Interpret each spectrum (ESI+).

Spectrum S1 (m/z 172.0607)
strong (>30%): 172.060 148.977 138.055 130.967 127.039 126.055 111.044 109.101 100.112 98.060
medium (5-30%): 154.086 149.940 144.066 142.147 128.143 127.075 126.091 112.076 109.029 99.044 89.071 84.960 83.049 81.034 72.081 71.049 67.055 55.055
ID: Neutral losses: CO to 144.066, CH3NO to 127.039, CH2O2 to 126.055, C2H2O3 to 98.060. Likely formula C7H9NO4 ([M+H]+, ion C7H10NO4+). A better scan would help confirm this. Retention time: 1.3 min.

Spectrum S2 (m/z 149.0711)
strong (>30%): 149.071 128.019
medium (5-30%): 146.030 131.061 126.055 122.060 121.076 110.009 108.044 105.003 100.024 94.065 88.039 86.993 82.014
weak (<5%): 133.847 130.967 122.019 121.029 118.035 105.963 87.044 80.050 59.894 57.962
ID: Neutral losses: H2O to 131.061, CO to 121.076. Composition C8H9N2O+; not identified further. A better scan would help confirm this. Much of the strong signal is not assigned to this ion. Retention time: 1.3 min.

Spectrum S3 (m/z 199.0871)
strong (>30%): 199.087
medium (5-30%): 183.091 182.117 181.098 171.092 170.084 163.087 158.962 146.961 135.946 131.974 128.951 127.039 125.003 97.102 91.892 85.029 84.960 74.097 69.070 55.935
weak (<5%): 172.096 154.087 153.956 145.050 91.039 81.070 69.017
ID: Neutral losses: CO to 171.092. By mass alone: 171.092 C11H11N2+, 97.102 C7H13+, 69.070 C5H9+. Retention time: 1.4 min.

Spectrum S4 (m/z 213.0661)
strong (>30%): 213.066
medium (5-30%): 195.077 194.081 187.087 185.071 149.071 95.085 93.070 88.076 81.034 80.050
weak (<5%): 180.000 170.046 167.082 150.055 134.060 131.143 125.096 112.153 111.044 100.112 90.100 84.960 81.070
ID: Neutral losses: CO to 185.071. Fragment formulas: 185.071 C11H9N2O+, 81.034 C5H5O+. Best ion formula, uncertain: C12H9N2O2+. Retention time: 1.4 min.

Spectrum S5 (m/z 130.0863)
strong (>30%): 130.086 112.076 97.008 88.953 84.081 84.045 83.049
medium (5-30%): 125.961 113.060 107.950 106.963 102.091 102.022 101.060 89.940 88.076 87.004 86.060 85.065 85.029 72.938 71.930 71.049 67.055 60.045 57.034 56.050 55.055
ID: Neutral losses: H2O to 112.076, CO to 102.091, CH2O2 to 84.081, C2H6O to 84.045. Fragments: 112.076 C6H10NO+, 84.081 C5H10N+, 84.045 C4H6NO+, 83.049 C5H7O+. Likely formula C6H11NO2 ([M+H]+, ion C6H12NO2+). Retention time: 1.4 min.

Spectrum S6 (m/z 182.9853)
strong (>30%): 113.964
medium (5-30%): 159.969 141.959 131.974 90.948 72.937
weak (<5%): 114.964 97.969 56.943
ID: Reads as inorganic or metal-containing ion. Retention time: 1.4 min.

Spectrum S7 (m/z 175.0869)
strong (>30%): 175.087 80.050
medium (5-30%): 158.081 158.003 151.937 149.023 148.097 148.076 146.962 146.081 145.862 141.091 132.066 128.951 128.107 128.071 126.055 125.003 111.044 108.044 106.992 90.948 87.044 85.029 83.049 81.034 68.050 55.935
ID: Neutral losses: HCN to 148.076. Fragments: 148.076 C9H10NO+, 108.044 C6H6NO+, 83.049 C5H7O+, 81.034 C5H5O+, 80.050 C5H6N+, 68.050 C4H6N+. Best ion formula, uncertain: C10H11N2O+. Retention time: 1.5 min.

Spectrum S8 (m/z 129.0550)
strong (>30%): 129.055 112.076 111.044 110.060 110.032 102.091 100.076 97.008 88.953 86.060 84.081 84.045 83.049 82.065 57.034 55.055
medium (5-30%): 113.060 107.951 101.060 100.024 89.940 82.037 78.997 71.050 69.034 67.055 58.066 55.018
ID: Neutral losses: H2O to 111.044, CO to 101.060, CH2O2 to 83.049, C2H2O3 to 55.055. By mass alone: 111.044 C6H7O2+, 84.045 C4H6NO+, 83.049 C5H7O+. Often a marker: 84.045 (glutamate or glutamine fragment); isomers are possible. Retention time: 1.5 min.

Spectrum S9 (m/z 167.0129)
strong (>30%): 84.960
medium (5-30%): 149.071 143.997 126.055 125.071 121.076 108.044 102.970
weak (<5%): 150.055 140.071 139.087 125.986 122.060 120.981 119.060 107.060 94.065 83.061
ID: Likely calcium adduct ion: CaC5H7N2O2+. Retention time: 1.5 min.

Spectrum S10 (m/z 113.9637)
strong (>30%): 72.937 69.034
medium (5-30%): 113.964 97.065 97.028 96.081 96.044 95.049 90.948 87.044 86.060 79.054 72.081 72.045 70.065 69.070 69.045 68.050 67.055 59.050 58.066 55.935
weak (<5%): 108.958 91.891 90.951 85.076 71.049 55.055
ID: Likely iron adduct ion: FeC2H4NO+. A better scan would help confirm this. Retention time: 1.5 min.

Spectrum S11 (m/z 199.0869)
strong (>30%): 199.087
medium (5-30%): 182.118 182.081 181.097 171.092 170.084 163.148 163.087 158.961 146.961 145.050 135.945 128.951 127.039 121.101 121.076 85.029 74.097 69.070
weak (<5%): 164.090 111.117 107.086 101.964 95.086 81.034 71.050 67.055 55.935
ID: Neutral losses: CO to 171.092. By mass alone: 121.101 C9H13+, 121.076 C7H9N2+, 69.070 C5H9+. Retention time: 1.6 min.

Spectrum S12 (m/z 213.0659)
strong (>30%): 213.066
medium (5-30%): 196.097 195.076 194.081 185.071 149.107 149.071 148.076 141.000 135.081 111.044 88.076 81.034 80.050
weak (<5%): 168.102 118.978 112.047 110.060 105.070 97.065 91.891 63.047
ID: Neutral losses: CO to 185.071. Composition C12H9N2O2+; not identified further. A better scan would help confirm this. Retention time: 1.6 min.

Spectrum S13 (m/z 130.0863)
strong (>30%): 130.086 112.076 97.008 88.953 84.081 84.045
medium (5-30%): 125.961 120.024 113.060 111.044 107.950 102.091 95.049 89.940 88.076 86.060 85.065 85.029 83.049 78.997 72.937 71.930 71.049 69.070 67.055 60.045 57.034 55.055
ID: Neutral losses: H2O to 112.076, CO to 102.091, CH2O2 to 84.081, C2H6O to 84.045. Peaks explained: 112.076 C6H10NO+, 84.081 C5H10N+, 84.045 C4H6NO+, 83.049 C5H7O+. Likely formula C6H11NO2 ([M+H]+, ion C6H12NO2+). Retention time: 1.6 min.

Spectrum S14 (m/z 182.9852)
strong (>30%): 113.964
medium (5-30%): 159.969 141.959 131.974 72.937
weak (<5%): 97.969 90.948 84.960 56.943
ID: Reads as inorganic or metal-containing ion. Retention time: 1.6 min.

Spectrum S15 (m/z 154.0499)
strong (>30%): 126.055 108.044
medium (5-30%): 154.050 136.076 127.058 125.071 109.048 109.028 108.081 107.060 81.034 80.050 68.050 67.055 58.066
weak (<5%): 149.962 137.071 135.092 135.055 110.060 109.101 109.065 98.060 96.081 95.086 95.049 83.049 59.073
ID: Neutral losses: CO to 126.055, CH2O2 to 108.044, C2H2O3 to 80.050. Likely formula C7H7NO3 ([M+H]+, ion C7H8NO3+). Retention time: 1.6 min.

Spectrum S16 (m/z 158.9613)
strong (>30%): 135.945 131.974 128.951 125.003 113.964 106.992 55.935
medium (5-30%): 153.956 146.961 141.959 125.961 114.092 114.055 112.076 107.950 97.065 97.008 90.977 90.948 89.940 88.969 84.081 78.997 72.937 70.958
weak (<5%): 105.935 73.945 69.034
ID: Reads as inorganic or metal-containing ion. Retention time: 1.6 min.

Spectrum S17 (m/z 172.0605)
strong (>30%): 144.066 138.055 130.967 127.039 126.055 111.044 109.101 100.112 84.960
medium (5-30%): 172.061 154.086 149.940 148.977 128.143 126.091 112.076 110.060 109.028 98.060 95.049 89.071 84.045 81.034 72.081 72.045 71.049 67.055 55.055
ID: Neutral losses: CO to 144.066, CH3NO to 127.039, CH2O2 to 126.055, C2H2O3 to 98.060. Likely formula C7H9NO4 ([M+H]+, ion C7H10NO4+). A better scan would help confirm this. Retention time: 1.7 min.

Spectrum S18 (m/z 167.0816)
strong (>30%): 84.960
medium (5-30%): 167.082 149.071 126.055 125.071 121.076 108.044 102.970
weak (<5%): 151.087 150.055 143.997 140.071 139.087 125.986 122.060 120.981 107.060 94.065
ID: Peaks explained: 149.071 C8H9N2O+, 126.055 C6H8NO2+, 108.044 C6H6NO+. Likely formula C8H10N2O2 ([M+H]+, ion C8H11N2O2+). Much of the strong signal is not assigned to this ion. Retention time: 1.7 min.

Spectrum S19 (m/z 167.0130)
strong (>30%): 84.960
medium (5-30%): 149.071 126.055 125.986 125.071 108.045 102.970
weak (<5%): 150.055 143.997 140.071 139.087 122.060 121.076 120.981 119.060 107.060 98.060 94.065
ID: Likely calcium adduct ion: CaC5H7N2O2+. Retention time: 1.7 min.

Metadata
Instrument: Q Exactive
Study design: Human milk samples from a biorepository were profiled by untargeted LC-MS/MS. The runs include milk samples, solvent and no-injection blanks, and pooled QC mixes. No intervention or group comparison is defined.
Run type: blank
Method: no injection blank
